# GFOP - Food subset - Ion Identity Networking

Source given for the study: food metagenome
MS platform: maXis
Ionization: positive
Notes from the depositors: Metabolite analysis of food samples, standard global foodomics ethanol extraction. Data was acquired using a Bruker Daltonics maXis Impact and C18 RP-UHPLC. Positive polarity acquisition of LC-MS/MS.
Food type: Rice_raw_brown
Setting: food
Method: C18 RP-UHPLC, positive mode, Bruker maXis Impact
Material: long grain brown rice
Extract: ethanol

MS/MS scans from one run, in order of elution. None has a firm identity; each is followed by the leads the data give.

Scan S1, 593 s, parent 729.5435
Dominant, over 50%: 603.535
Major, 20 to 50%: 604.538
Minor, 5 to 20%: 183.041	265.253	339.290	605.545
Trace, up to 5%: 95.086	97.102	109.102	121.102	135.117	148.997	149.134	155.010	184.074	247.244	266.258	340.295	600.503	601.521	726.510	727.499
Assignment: Ion C41H78O8P+, likely [M+H]+ of C41H77O8P; structure open. Class: Glycerophospholipids. (p = 0.92).
Possible structures for C41H77O8P [M+H]+ (probability): 0.30 CCCCCCCCC=CCCCCCCCC(=O)OCC(COP(=O)(O)OCC)OC(=O)CCCCCCCC=CCCCCCCCC; 0.07 CCCCCCCCC=CCCCCCCCC(=O)OCC(COP(=O)(OC)OC)OC(=O)CCCCCCCC=CCCCCCCCC; 0.05 CCCCCCCC=CCCCCCCCC(=O)OCC(COP(=O)(O)OCC)OC(=O)CCCCCCCC=CCCCCCCCCC; 0.58 not listed
Peak assignments: 603.535 C39H71O4+; 339.290 C21H39O3+; 265.253 C18H33O+

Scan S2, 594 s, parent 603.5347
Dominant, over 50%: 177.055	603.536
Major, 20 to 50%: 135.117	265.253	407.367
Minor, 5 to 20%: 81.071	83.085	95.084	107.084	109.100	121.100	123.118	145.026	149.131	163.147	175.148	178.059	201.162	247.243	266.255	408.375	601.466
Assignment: Fragments with one fitting formula: 135.117 C10H15+, 83.085 C6H11+.

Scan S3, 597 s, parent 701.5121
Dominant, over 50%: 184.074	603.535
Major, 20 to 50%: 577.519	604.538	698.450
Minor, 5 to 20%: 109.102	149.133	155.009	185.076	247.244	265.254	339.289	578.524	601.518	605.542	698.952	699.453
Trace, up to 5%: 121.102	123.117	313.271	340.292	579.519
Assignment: Precursor loses H3PO4 to 603.535. Fragments with one fitting formula: 149.133 C11H17+, 109.102 C8H13+.

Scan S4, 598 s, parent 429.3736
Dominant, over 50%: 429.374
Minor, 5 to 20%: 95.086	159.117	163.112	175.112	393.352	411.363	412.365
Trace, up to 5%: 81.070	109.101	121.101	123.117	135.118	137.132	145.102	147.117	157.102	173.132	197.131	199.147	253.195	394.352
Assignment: Tentatively CCC(CCC(C)C1CCC2C3C(=O)C=C4CC(O)CCC4(C)C3CCC12C)C(C)C or a related isomer (C29H48O2, [M+H]+). Class: Steroids and steroid derivatives. (p = 0.51).
Possible structures for C29H48O2 [M+H]+ (probability): 0.35 CCC(CCC(C)C1CCC2C3C(=O)C=C4CC(O)CCC4(C)C3CCC12C)C(C)C; 0.07 CCC(CCC(C)C1CCC2C3C(C=O)=C4CC(O)CCC4(C)C3CCC12C)C(C)C; 0.05 Stigmastane-3,6-dione, CCC(CCC(C)C1CCC2C3CC(=O)C4CC(=O)CCC4(C)C3CCC12C)C(C)C; 0.53 not listed
Peak assignments: 429.374 C29H49O2+ (precursor); 411.363 C29H47O+ loss of H2O; 393.352 C29H45+ loss of 2 H2O; 175.112 C12H15O+; 173.132 C13H17+; 163.112 C11H15O+; 159.117 C12H15+; 157.102 C12H13+; 147.117 C11H15+; 145.102 C11H13+; 137.132 C10H17+; 135.118 C10H15+; 123.117 C9H15+; 121.101 C9H13+; 109.101 C8H13+; 95.086 C7H11+; 81.070 C6H9+

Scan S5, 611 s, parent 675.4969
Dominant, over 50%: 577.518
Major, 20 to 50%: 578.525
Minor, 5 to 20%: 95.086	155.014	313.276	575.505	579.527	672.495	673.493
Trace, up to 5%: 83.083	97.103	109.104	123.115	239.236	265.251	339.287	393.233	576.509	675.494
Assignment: Precursor loses H3PO4 to 577.518. Fragments with one fitting formula: 95.086 C7H11+. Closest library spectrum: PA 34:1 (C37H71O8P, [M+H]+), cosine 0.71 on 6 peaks; too weak to name it.

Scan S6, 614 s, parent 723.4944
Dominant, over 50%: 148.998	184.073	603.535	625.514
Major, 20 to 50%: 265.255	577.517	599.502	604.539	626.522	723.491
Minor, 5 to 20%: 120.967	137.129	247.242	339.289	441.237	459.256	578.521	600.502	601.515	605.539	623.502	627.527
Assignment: No annotation.

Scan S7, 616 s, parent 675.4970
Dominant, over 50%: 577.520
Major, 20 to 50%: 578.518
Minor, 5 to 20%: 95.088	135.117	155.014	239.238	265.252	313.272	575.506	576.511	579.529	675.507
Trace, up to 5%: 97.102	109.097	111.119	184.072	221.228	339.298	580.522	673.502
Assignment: Precursor loses H3PO4 to 577.520. Fragments with one fitting formula: 135.117 C10H15+.

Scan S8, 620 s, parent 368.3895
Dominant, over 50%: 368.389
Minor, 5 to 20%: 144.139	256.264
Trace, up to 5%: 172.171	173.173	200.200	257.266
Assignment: Tentatively N-octylhexadecanamide, CCCCCCCCCCCCCCCC(=O)NCCCCCCCC or a related isomer (C24H49NO, [M+H]+). (p = 0.54).
Possible structures for C24H49NO [M+H]+ (probability): 0.54 N-octylhexadecanamide, CCCCCCCCCCCCCCCC(=O)NCCCCCCCC; 0.07 N-dodecyldodecanamide, CCCCCCCCCCCCNC(=O)CCCCCCCCCCC; 0.06 amylamine-C19:0, CCCCCCCCCCCCCCCCCCC(=O)NCCCCC; 0.03 14-methyl-N-octylpentadecanamide, CCCCCCCCNC(=O)CCCCCCCCCCCCC(C)C; 0.30 not listed
Peak assignments: 368.389 C24H50NO+ (precursor); 256.264 C16H34NO+; 200.200 C12H26NO+; 144.139 C8H18NO+
